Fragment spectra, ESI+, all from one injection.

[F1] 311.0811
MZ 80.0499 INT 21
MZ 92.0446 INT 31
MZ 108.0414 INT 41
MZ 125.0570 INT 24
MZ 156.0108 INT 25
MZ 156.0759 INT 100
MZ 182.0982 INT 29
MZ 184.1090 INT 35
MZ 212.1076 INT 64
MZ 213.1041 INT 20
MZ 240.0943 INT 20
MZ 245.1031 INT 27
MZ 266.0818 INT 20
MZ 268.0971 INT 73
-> [M+H]+ of C12H14N4O4S; best candidate, uncertain: Sulfadimethoxine, COc1cc(NS(=O)(=O)c2ccc(N)cc2)nc(OC)n1. It comes off at 3.0 min.

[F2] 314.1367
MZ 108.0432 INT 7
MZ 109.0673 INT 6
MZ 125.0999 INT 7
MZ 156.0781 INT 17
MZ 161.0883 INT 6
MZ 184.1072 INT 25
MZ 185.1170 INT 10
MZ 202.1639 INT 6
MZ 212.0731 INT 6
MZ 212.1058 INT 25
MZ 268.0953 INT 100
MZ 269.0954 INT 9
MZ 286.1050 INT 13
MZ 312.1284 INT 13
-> [M+H]+ of C18H19NO4, probably Coumarin 314, CCOC(=O)c1cc2cc3c4c(c2oc1=O)CCCN4CCC3. It comes off at 3.0 min.
Fragment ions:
- m/z 108.0432 C6H6NO+
- m/z 212.1058 C14H14NO+
- m/z 268.0953 C16H14NO3+
- m/z 286.1050 C16H16NO4+
Candidates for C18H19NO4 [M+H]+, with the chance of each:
- Coumarin 314, CCOC(=O)c1cc2cc3c4c(c2oc1=O)CCCN4CCC3 0.89
- something else 0.11

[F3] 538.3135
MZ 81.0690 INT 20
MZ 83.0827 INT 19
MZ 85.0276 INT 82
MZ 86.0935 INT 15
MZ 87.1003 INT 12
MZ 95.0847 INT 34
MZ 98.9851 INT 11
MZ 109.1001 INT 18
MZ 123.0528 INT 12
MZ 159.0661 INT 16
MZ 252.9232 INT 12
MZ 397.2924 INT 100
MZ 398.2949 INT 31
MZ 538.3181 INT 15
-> Probably PE 20:1;O, C25H48NO9P, as [M+H]+. It comes off at 3.0 min.
Fragment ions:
- m/z 81.0690 C6H9+
- m/z 85.0276 C4H5O2+
- m/z 95.0847 C7H11+
- m/z 109.1001 C8H13+
- m/z 159.0661 C10H9NO+•
- m/z 397.2924 C23H41O5+

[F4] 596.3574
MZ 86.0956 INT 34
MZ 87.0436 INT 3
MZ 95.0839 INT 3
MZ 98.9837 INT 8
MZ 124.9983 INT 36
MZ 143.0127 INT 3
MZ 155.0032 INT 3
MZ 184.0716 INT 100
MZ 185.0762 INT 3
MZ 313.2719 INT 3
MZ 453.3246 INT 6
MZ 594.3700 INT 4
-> Probably PC 20:1;O2, C28H54NO10P, as [M+H]+. It comes off at 3.0 min.
Fragment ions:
- m/z 86.0956 C5H12N+
- m/z 98.9837 H4O4P+

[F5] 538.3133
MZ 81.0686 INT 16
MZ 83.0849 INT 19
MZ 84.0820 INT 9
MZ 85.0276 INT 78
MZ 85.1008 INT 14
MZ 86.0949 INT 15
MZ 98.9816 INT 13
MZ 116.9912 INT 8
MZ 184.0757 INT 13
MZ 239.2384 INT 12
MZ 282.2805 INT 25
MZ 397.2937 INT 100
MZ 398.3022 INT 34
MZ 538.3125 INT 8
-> Tentative composition C25H49NO9P+. Likely class: Glycerophospholipids. It comes off at 3.1 min.
Fragment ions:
- m/z 81.0686 C6H9+
- m/z 83.0849 C6H11+
- m/z 85.0276 C4H5O2+
- m/z 85.1008 C6H13+
- m/z 86.0949 C5H12N+
- m/z 397.2937 C23H41O5+
- m/z 398.3022 C19H45NO5P+
- m/z 538.3125 C25H49NO9P+ precursor

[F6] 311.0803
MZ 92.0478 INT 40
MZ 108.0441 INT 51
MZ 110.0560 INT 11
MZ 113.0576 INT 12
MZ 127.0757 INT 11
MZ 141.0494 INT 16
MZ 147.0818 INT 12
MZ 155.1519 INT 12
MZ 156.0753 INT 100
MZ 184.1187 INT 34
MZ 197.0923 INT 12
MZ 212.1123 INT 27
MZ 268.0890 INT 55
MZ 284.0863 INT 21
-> [M+H]+ of C12H14N4O4S; best candidate, uncertain: Sulfadimethoxine, COc1cc(NS(=O)(=O)c2ccc(N)cc2)nc(OC)n1. It comes off at 3.1 min.

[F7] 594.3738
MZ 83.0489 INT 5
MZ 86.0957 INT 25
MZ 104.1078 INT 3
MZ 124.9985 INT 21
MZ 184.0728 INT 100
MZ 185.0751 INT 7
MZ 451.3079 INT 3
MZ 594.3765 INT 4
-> Probably PC 21:1;O, C29H57NO9P, as [M]+. It comes off at 3.1 min.
Fragment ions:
- m/z 83.0489 C5H7O+
- m/z 86.0957 C5H12N+
- m/z 594.3765 C29H57NO9P+ precursor

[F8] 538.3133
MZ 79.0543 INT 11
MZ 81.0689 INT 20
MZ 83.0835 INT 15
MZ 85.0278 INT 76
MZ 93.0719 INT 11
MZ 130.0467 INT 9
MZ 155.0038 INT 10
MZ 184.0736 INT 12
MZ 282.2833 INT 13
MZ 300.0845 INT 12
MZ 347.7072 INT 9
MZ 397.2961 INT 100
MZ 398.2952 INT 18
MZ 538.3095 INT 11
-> Tentative composition C25H49NO9P+. It comes off at 3.1 min.

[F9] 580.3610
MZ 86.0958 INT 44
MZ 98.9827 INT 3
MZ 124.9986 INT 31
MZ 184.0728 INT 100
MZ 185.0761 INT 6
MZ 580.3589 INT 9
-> Likely formula C28H54NO9P ([M+H]+, ion C28H55NO9P+). Likely class: Glycerophospholipids. It comes off at 3.1 min.
Fragment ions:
- m/z 86.0958 C5H12N+
- m/z 580.3589 C28H55NO9P+ precursor

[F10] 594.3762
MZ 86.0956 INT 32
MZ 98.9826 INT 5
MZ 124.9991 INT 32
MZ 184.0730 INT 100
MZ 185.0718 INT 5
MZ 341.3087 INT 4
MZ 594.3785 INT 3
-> Probably PC 21:1;O, C29H57NO9P, as [M]+. It comes off at 3.1 min.
Fragment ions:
- m/z 86.0956 C5H12N+
- m/z 98.9826 H4O4P+
- m/z 594.3785 C29H57NO9P+ precursor

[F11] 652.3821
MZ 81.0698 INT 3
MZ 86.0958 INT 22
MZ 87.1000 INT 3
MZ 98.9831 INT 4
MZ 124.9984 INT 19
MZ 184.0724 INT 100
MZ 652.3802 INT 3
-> Tentative composition C31H59NO11P+. It comes off at 3.1 min.
Fragment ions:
- m/z 86.0958 C5H12N+
- m/z 652.3802 C31H59NO11P+ precursor

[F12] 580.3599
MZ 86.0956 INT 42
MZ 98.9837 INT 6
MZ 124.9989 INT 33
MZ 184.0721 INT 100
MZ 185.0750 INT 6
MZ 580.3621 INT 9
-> Likely formula C28H54NO9P ([M+H]+, ion C28H55NO9P+). Likely class: Glycerophospholipids. It comes off at 3.1 min.
Fragment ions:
- m/z 86.0956 C5H12N+
- m/z 98.9837 H4O4P+
- m/z 580.3621 C28H55NO9P+ precursor

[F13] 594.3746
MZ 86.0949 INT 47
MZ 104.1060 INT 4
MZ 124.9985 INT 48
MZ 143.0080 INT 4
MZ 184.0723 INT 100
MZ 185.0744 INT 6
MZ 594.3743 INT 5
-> Probably PC 21:1;O, C29H57NO9P, as [M]+. It comes off at 3.1 min.
Fragment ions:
- m/z 86.0949 C5H12N+
- m/z 104.1060 C5H14NO+
- m/z 594.3743 C29H57NO9P+ precursor

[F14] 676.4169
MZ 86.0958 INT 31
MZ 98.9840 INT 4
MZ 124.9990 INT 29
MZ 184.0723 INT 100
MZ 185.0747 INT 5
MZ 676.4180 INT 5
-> Tentatively the lipid PC 26:3;O2 (C34H62NO10P, [M+H]+). It comes off at 3.1 min.
Fragment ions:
- m/z 86.0958 C5H12N+
- m/z 676.4180 C34H63NO10P+ precursor

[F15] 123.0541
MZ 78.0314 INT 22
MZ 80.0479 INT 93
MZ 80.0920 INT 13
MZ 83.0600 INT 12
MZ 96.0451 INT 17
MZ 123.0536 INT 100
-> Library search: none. No formula scored well. Losses from the precursor: HNCO to 80.0479, CH3NO to 78.0314. Fragments with one fitting formula: 83.0600 C4H7N2+. It comes off at 3.1 min.

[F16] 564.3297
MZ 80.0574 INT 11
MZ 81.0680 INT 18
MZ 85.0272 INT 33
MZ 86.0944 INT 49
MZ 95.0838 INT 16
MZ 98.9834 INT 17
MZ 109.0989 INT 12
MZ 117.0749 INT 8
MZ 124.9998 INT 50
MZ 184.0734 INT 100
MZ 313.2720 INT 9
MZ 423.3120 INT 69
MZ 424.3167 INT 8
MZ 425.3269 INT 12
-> Tentative composition C27H51NO9P+. This scan alone may not settle the call. It comes off at 3.1 min.
Fragment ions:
- m/z 85.0272 C4H5O2+
- m/z 98.9834 H4O4P+
- m/z 313.2720 C19H37O3+

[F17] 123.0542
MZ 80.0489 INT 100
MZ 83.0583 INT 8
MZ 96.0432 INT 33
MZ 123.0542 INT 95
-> [M+H]+ of C6H6N2O, probably Nicotinamide, NC(=O)c1cccnc1. Likely class: Pyridines and derivatives. It comes off at 3.1 min.
Fragment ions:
- m/z 80.0489 C5H6N+
- m/z 96.0432 C5H6NO+
- m/z 123.0542 C6H7N2O+ precursor
Candidates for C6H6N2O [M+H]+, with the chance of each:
- Nicotinamide, NC(=O)c1cccnc1 0.87
- something else 0.13

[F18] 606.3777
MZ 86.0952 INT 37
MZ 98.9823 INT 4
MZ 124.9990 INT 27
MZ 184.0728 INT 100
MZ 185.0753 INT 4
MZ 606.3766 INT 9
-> Tentatively the lipid PC 22:2;O (C30H56NO9P, [M+H]+). It comes off at 3.2 min.
Fragment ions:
- m/z 86.0952 C5H12N+
- m/z 606.3766 C30H57NO9P+ precursor

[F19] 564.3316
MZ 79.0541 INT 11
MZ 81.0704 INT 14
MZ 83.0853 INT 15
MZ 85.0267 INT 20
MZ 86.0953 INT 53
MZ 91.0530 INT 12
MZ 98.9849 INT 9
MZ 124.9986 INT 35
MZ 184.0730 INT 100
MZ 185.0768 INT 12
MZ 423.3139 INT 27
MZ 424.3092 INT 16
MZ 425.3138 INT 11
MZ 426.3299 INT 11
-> Tentative composition C27H51NO9P+. Likely class: Glycerophospholipids. It comes off at 3.2 min.
Fragment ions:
- m/z 79.0541 C6H7+
- m/z 83.0853 C6H11+
- m/z 86.0953 C5H12N+
- m/z 91.0530 C7H7+
- m/z 424.3092 C25H45O3P+•
- m/z 425.3138 C25H46O3P+

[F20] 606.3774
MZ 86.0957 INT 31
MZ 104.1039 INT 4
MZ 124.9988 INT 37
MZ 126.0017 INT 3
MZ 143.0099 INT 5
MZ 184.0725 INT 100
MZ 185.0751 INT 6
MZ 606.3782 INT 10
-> Tentatively the lipid PC 22:2;O (C30H56NO9P, [M+H]+). It comes off at 3.2 min.
Fragment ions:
- m/z 86.0957 C5H12N+
- m/z 143.0099 C2H8O5P+
- m/z 606.3782 C30H57NO9P+ precursor

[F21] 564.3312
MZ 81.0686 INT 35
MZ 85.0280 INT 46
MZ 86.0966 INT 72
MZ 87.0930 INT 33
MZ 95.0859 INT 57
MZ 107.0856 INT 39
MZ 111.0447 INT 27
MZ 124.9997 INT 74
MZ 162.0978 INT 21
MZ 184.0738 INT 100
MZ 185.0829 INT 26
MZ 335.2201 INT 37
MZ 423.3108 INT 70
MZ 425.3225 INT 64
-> Tentative composition C27H51NO9P+. Likely class: Glycerophospholipids. This scan alone may not settle the call. It comes off at 3.2 min.
Fragment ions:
- m/z 81.0686 C6H9+
- m/z 85.0280 C4H5O2+
- m/z 86.0966 C5H12N+
- m/z 107.0856 C8H11+
- m/z 185.0829 C12H11NO+•
- m/z 335.2201 C20H31O4+
- m/z 425.3225 C25H45O5+

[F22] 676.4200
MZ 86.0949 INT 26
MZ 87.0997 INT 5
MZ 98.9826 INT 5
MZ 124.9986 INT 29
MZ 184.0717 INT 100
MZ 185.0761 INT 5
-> Tentatively the lipid PC 26:3;O2 (C34H62NO10P, [M+H]+). This scan alone may not settle the call. It comes off at 3.2 min.
Fragment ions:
- m/z 86.0949 C5H12N+
- m/z 98.9826 H4O4P+

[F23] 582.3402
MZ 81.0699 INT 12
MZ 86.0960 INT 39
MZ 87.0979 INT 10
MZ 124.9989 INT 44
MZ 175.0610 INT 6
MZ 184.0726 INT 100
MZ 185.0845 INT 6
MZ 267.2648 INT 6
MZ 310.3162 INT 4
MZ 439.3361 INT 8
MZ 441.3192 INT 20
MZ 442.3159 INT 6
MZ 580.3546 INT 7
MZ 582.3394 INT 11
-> Tentative composition C27H53NO10P+. Another ion of the same compound would help confirm this. It comes off at 3.2 min.
Fragment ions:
- m/z 81.0699 C6H9+
- m/z 86.0960 C5H12N+
- m/z 441.3192 C25H45O6+
- m/z 582.3394 C27H53NO10P+ precursor

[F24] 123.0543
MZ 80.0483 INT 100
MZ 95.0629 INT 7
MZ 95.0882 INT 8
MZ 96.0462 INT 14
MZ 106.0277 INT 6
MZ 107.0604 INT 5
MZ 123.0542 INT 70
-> [M+H]+ of C6H6N2O, probably Nicotinamide, NC(=O)c1cccnc1. Likely class: Pyridines and derivatives. It comes off at 3.2 min.
Fragment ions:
- m/z 80.0483 C5H6N+
- m/z 106.0277 C6H4NO+
- m/z 123.0542 C6H7N2O+ precursor
Candidates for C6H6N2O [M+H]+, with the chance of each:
- Nicotinamide, NC(=O)c1cccnc1 0.86
- something else 0.14

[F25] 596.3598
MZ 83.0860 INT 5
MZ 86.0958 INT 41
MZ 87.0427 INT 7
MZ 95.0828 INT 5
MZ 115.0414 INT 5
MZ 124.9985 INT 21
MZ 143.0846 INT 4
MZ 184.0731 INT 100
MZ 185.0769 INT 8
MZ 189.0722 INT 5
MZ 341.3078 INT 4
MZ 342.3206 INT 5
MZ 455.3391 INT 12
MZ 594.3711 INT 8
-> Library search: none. No formula scored well. Losses from the precursor: C2H8NO4P to 455.3391. Fragments with one fitting formula: 87.0427 C4H7O2+, 86.0958 C5H12N+. It comes off at 3.2 min.

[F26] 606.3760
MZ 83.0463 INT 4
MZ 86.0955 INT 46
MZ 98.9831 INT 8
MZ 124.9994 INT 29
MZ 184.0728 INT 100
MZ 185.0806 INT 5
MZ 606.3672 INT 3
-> Tentatively the lipid PC 22:2;O (C30H56NO9P, [M+H]+). It comes off at 3.2 min.
Fragment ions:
- m/z 86.0955 C5H12N+
- m/z 98.9831 H4O4P+
- m/z 606.3672 C30H57NO9P+ precursor

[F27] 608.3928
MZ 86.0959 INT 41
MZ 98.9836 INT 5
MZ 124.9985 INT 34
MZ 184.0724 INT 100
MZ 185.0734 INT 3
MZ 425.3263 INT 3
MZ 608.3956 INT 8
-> Tentatively the lipid PC 22:1;O (C30H58NO9P, [M+H]+). It comes off at 3.2 min.
Fragment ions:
- m/z 86.0959 C5H12N+
- m/z 98.9836 H4O4P+

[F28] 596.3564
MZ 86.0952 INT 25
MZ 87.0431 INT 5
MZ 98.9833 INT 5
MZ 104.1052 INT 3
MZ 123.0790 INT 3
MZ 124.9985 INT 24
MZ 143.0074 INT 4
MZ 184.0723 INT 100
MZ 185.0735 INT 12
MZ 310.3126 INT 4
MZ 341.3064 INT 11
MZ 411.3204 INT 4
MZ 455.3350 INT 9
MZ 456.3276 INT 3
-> Tentative composition C28H55NO10P+. Likely class: Glycerophospholipids. It comes off at 3.2 min.
Fragment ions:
- m/z 86.0952 C5H12N+
- m/z 87.0431 C4H7O2+
- m/z 98.9833 H4O4P+
- m/z 455.3350 C26H47O6+

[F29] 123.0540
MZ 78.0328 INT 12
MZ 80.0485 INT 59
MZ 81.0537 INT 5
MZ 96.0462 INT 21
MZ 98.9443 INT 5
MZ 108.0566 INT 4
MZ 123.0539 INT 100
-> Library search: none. No formula scored well. Losses from the precursor: HNCO to 80.0485, CH3NO to 78.0328. Fragments with one fitting formula: 80.0485 C5H6N+, 78.0328 C5H4N+. It comes off at 3.3 min.

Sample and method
Instrument: maXis
Study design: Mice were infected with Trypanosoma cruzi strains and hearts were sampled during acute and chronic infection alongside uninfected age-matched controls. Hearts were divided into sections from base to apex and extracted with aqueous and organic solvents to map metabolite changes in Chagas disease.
Run type: blank
Dataset: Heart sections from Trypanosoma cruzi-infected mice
